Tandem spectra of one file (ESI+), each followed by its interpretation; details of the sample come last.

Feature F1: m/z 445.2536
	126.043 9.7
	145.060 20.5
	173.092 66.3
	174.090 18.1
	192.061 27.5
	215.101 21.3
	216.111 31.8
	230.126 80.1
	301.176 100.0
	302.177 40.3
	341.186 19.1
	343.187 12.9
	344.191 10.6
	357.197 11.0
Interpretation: Low-mass fragments fit 145.060 C5H9N2O3+. Ranked ion formulas (unconfirmed): C21H37N2O8+, score 0.22. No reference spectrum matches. Retention time: 188 s.

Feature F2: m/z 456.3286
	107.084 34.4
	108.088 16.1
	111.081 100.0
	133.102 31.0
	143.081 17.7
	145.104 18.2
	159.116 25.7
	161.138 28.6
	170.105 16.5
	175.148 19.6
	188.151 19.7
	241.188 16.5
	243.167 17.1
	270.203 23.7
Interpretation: Low-mass fragments fit 161.138 C6H17N4O+. No confident formula. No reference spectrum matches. Retention time: 191 s.

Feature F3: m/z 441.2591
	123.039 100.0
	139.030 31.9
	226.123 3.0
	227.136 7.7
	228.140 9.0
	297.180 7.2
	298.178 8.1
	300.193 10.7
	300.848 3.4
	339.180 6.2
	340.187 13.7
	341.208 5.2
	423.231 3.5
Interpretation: Ranked ion formulas (unconfirmed): C22H37N2O7+, score 0.16. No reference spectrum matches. Retention time: 233 s.

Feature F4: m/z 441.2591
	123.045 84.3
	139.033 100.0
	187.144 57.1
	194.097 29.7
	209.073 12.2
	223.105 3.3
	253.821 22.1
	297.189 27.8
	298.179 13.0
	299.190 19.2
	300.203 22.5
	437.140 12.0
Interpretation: Ranked ion formulas (unconfirmed): C22H37N2O7+, score 0.10. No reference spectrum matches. Retention time: 234 s.

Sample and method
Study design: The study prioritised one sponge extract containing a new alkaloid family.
Run details: run type: standard; method: UPLC-QTOF MS/MS, Agilent 6545
Dataset: Marine Specimens Lab
Accession: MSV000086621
